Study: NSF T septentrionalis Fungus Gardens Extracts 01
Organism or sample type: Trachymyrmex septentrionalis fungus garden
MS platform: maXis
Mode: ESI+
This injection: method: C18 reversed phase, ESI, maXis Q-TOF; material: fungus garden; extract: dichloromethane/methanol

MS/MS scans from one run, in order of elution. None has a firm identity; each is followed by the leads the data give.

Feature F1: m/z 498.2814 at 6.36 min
strong (>30%): 313.2725 [C19H37O3+] 314.2764
medium (5-30%): 173.0193 239.2353 275.2635 279.1281 283.1891 [C16H27O4+] 315.2751 321.1165 326.2674 [C19H36NO3+] 327.2708 351.1572 [C15H28O7P+] 370.2125 [C19H33NO4P+] 371.1780 377.2991 391.1187 402.2579 438.3303 455.8503 495.3035
weak (<5%): 237.2221 [C16H29O+] 258.2425 [C15H32NO2+] 320.9478 388.1923 413.7993 419.1977 433.9467 456.1611
-> Probably LPS 16:0, C22H44NO9P, as [M+H]+. Confidence 0.75.

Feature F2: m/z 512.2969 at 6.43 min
strong (>30%): 313.2726 [C19H37O3+]
medium (5-30%): 234.1457 261.0728 [C7H18O8P+] 269.0547 314.2682 [C18H36NO3+] 326.0108 335.0439 338.2731 340.2749 376.6664 429.9556 440.7843 442.9766 474.0818
weak (<5%): 332.6949 358.7855 445.4365
-> Tentative composition C23H47NO9P+. A better scan would help confirm this. Confidence 0.76.

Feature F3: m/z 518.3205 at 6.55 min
strong (>30%): 459.2480 [C21H41NaO7P+]
medium (5-30%): 184.0734 313.2722 [C19H37O3+] 460.2489 461.2499
weak (<5%): 181.0279 240.0951 289.0701 314.2753 335.2714 345.1642 393.1869 415.2301 473.9425 479.3413 502.3255 518.3156 [C24H50NNaO7P+ precursor]
-> Probably LPC 16:0, C24H50NO7P, as [M+Na]+. Confidence 0.89.

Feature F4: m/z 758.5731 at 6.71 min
strong (>30%): 184.0747 [C12H10NO+] 575.5005 [C37H67O4+] 576.5087 [C33H71NO4P+]
medium (5-30%): 186.0784 203.0039 263.2421 266.0633 308.7947 317.1743 [C19H25O4+] 337.1115 350.2681 [C21H36NO3+] 371.2154 388.2765 413.1491 417.0304 427.0230 436.0952 443.0833 467.2830 496.3385 [C24H51NO7P+] 523.4735 [C33H63O4+] 577.5048 603.1400 670.1038 687.7699 697.2224 722.0526 756.4673
-> Probably PC 34:2, C42H80NO8P, as [M+H]+. A better scan would help confirm this. Confidence 0.86.

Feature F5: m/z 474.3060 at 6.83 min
strong (>30%): 211.1336 [C12H19O3+] 229.1408
medium (5-30%): 193.1178 212.1366 213.1387 221.0781 247.1581 312.2277 339.1800 413.1433 439.2679 [C24H39O7+] 457.2652
weak (<5%): 176.1146 177.1174 203.0664 205.1243 303.1560 321.1741 329.2376 331.0677 341.2376 357.2048 369.1580 382.9212 399.2071 403.2394 439.1105 457.2934
-> Composition C24H44NO8+; not identified further. A better scan would help confirm this. Confidence 0.91.

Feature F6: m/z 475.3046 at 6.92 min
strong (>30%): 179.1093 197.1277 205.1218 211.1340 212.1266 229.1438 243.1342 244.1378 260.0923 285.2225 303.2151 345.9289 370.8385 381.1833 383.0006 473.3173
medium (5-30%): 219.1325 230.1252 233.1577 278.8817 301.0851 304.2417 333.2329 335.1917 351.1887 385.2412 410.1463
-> Tentative composition C28H43O6+. This ion alone may not settle the call. Some main peaks are unassigned, so the spectrum may be mixed.

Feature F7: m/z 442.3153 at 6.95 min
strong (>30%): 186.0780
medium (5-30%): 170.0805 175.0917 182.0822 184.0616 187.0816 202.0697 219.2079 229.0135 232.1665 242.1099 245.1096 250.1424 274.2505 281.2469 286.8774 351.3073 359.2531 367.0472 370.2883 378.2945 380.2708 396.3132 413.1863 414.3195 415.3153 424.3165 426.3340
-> Composition C24H44NO6+; not identified further. A better scan would help confirm this. Some main peaks are unassigned, so the spectrum may be mixed.

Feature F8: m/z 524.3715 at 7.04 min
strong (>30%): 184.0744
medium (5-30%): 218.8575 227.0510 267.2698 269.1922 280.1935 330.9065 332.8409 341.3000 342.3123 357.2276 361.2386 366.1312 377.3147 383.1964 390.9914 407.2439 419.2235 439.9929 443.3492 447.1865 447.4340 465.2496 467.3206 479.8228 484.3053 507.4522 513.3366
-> Composition C26H55NO7P+; not identified further.

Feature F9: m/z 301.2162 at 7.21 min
strong (>30%): 173.1346 185.1326 [C14H17+] 199.1474 [C15H19+] 255.2110 [C19H27+]
medium (5-30%): 171.1259 174.1424 179.1016 185.1929 186.1413 187.1506 197.1389 201.1641 [C15H21+] 202.1447 210.1358 211.1472 [C16H19+] 213.1633 [C16H21+] 215.1592 216.1607 222.1439 223.1445 224.2103 225.1655 229.0813 241.1587 [C17H21O+] 241.1976 256.2076 285.0879 285.3029
-> Likely formula C20H28O2 ([M+H]+, ion C20H29O2+). A better scan would help confirm this. Confidence 0.79.
Ranked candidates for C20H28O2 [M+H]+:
- dehydroabietic acid, CC(C)c1ccc2c(c1)CCC1C(C)(C(=O)O)CCCC21C (0.23)
- CC(C)c1ccc2c(c1)CCC1C(C)(OC=O)CCCC21C (0.08)
- C=C1CC2C1CC=C1C2CCC2C(C)(C(=O)O)CCCC12C (0.04)
- not listed (0.65)

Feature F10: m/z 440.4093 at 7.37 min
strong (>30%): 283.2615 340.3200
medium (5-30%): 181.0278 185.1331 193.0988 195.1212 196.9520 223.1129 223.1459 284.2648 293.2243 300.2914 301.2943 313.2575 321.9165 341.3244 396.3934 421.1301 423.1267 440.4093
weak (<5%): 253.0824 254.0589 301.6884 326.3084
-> Tentative composition C27H54NO3+. A better scan would help confirm this.

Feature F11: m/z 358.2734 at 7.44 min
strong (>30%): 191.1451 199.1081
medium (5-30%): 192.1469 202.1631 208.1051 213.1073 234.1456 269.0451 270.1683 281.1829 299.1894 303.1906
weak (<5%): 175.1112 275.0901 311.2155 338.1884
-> Tentative composition C23H36NO2+. A better scan would help confirm this. Some main peaks are unassigned, so the spectrum may be mixed.

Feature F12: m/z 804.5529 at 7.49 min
strong (>30%): 621.4830 745.4761 [C41H71NaO8P+] 804.5476 [C44H80NNaO8P+ precursor]
medium (5-30%): 219.9973 [C4H8NNaO6P+] 256.9187 263.2350 [C16H32NaO+] 271.1252 305.0986 329.1645 373.1190 408.3108 [C24H42NO4+] 433.1913 449.3000 459.0462 465.2371 [C23H39NaO6P+] 574.3292 599.5093 600.5212 603.5246 622.4885 623.4997 625.5103 684.3563 746.4697 [C40H70NNaO8P+] 747.4885 747.5783 767.5485 [C43H78NO8P+•] 794.8914
-> Tentative composition C44H80NNaO8P+. A better scan would help confirm this. Confidence 0.69.

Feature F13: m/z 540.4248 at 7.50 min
strong (>30%): 283.2627 [C18H35O2+] 340.3191 [C21H42NO2+]
medium (5-30%): 300.2919 341.3205 366.3337 481.3836
weak (<5%): 225.0921 258.1740 260.1137 266.8133 271.1128 284.2723 334.9221 339.9509 344.1393 358.0125 367.1284 367.3534 373.6615 383.0881 397.2070 422.3952 424.1888 432.2995 447.8591 461.1656 501.2054
-> Tentative composition C31H58NO6+. A better scan would help confirm this. Confidence 0.83.

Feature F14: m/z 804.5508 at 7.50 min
strong (>30%): 599.5057 621.4852 622.4947 623.4916 745.4740 [C41H71NaO8P+] 746.4733 [C40H70NNaO8P+] 804.5530 [C44H80NNaO8P+ precursor]
medium (5-30%): 207.0557 257.9302 387.0714 465.2341 467.3128 474.9804 475.1777 502.3220 524.3123 551.2281 575.5357 [C36H72NaO3+] 600.5002 610.1183 620.4782 666.1548 693.3286 717.4453 [C39H67NaO8P+] 718.4652 733.2947 747.4760 762.3340
-> Tentatively the lipid PC 36:4 (C44H80NO8P, [M+Na]+). Confidence 0.50.

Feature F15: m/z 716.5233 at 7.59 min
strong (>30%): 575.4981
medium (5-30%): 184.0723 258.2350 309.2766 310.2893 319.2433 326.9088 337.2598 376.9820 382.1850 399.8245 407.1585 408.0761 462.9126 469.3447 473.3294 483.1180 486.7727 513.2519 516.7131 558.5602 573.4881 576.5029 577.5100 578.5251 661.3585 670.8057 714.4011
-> Tentative composition C39H75NO8P+.

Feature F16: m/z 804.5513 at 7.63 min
strong (>30%): 599.5051 621.4863 622.4870 745.4765 [C41H71NaO8P+] 746.4762 804.5449 [C44H80NNaO8P+ precursor]
medium (5-30%): 291.2354 465.2483 501.2206 502.3279 529.0437 619.4693 621.4069 623.4893 743.4564 747.4850
weak (<5%): 207.0482 253.1372 323.1944 347.2761 425.1945 497.2766 524.3179 575.5003 661.9379 664.2783 668.1915 715.4368
-> Tentatively the lipid PC 36:4 (C44H80NO8P, [M+Na]+). Confidence 0.53.

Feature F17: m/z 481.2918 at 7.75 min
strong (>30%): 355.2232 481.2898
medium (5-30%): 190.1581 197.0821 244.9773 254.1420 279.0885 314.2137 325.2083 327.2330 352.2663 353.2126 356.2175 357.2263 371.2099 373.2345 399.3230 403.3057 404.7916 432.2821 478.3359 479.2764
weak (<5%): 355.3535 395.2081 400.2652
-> Tentative composition C28H42NaO5+. A better scan would help confirm this.

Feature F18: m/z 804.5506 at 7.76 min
strong (>30%): 621.4852 622.4899 745.4753 [C41H71NaO8P+]
medium (5-30%): 502.3309 [C26H49NO6P+] 599.5007 600.5128 623.4912 624.4979 717.4322 746.4772 747.4812 [C40H71NNaO8P+•] 804.5547 [C44H80NNaO8P+ precursor]
weak (<5%): 185.1301 245.2200 254.1899 263.2312 399.1335 449.3084 463.2195 465.2290 466.2350 483.3389 591.5357 598.4833 601.5071 718.4668 748.5021 749.5031
-> Tentatively the lipid PC 36:4 (C44H80NO8P, [M+Na]+). Confidence 0.54.

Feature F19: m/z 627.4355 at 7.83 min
strong (>30%): 325.2126 [C20H30NaO2+]
medium (5-30%): 305.2471 [C20H33O2+] 326.2153 327.2397 343.2214 502.3345
weak (<5%): 170.1007 199.1472 221.1850 229.1485 297.0235 319.0166 324.1452 327.3741 328.2275 331.2185 335.1997 [C23H27O2+] 337.7516 341.1928 345.2062 345.2368 415.0149 481.2918 551.3564 590.2787 597.1360 624.6425 625.5233
-> Composition C40H60NaO4+; not identified further. A better scan would help confirm this. Confidence 0.92.
